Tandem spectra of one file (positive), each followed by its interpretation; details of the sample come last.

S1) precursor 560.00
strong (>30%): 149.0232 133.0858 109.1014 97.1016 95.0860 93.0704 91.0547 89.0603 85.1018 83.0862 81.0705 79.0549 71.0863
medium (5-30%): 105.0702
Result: Fragments with one fitting formula: 109.1014 C8H13+, 105.0702 C8H9+, 97.1016 C7H13+, 95.0860 C7H11+, 93.0704 C7H9+, 91.0547 C7H7+, 89.0603 C4H9O2+, 85.1018 C6H13+, 83.0862 C6H11+, 81.0705 C6H9+, 79.0549 C6H7+, 71.0863 C5H11+. Formula: undetermined. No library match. Retention time: 41.9 min.

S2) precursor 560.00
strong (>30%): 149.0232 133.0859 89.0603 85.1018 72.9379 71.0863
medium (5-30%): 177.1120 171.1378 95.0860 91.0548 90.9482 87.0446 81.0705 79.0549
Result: Fragments with one fitting formula: 95.0860 C7H11+, 91.0548 C7H7+, 89.0603 C4H9O2+, 87.0446 C4H7O2+, 85.1018 C6H13+, 81.0705 C6H9+, 79.0549 C6H7+, 71.0863 C5H11+. Formula: undetermined. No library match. Retention time: 42.0 min.

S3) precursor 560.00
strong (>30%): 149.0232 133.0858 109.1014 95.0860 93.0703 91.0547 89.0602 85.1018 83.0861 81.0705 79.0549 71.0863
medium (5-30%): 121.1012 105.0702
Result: Fragments with one fitting formula: 121.1012 C9H13+, 109.1014 C8H13+, 105.0702 C8H9+, 95.0860 C7H11+, 93.0703 C7H9+, 91.0547 C7H7+, 89.0602 C4H9O2+, 85.1018 C6H13+, 83.0861 C6H11+, 81.0705 C6H9+, 79.0549 C6H7+, 71.0863 C5H11+. Formula: undetermined. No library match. Retention time: 41.9 min.

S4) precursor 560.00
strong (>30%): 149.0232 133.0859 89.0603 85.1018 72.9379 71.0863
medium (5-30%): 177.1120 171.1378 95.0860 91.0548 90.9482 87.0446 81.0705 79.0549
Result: Fragments with one fitting formula: 95.0860 C7H11+, 91.0548 C7H7+, 89.0603 C4H9O2+, 87.0446 C4H7O2+, 85.1018 C6H13+, 81.0705 C6H9+, 79.0549 C6H7+, 71.0863 C5H11+. Formula: undetermined. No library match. Retention time: 42.0 min.

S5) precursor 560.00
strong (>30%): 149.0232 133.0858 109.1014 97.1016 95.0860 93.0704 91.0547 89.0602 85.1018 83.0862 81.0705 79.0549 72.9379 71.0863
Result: Fragments with one fitting formula: 109.1014 C8H13+, 97.1016 C7H13+, 95.0860 C7H11+, 93.0704 C7H9+, 91.0547 C7H7+, 89.0602 C4H9O2+, 85.1018 C6H13+, 83.0862 C6H11+, 81.0705 C6H9+, 79.0549 C6H7+, 71.0863 C5H11+. Formula: undetermined. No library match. Retention time: 42.0 min.

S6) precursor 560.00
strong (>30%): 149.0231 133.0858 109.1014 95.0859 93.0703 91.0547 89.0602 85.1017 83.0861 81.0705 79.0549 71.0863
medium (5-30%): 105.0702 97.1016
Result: Fragments with one fitting formula: 109.1014 C8H13+, 105.0702 C8H9+, 97.1016 C7H13+, 95.0859 C7H11+, 93.0703 C7H9+, 91.0547 C7H7+, 89.0602 C4H9O2+, 85.1017 C6H13+, 83.0861 C6H11+, 81.0705 C6H9+, 79.0549 C6H7+, 71.0863 C5H11+. Formula: undetermined. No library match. Retention time: 41.9 min.

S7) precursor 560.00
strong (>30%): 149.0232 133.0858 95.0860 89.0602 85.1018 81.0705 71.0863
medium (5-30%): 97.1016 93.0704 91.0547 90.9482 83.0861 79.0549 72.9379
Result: Fragments with one fitting formula: 97.1016 C7H13+, 95.0860 C7H11+, 93.0704 C7H9+, 91.0547 C7H7+, 89.0602 C4H9O2+, 85.1018 C6H13+, 83.0861 C6H11+, 81.0705 C6H9+, 79.0549 C6H7+, 71.0863 C5H11+. Formula: undetermined. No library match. Retention time: 42.0 min.

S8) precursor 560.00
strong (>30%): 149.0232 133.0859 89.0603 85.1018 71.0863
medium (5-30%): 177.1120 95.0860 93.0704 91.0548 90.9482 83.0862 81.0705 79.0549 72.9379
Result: Fragments with one fitting formula: 95.0860 C7H11+, 93.0704 C7H9+, 91.0548 C7H7+, 89.0603 C4H9O2+, 85.1018 C6H13+, 83.0862 C6H11+, 81.0705 C6H9+, 79.0549 C6H7+, 71.0863 C5H11+. Formula: undetermined. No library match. Retention time: 42.0 min.

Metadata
Mass spectrometer: Q Exactive
Study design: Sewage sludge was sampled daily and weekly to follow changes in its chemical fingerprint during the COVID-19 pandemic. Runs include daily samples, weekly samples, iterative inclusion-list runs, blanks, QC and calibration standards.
This injection: material: sewage sludge
Project: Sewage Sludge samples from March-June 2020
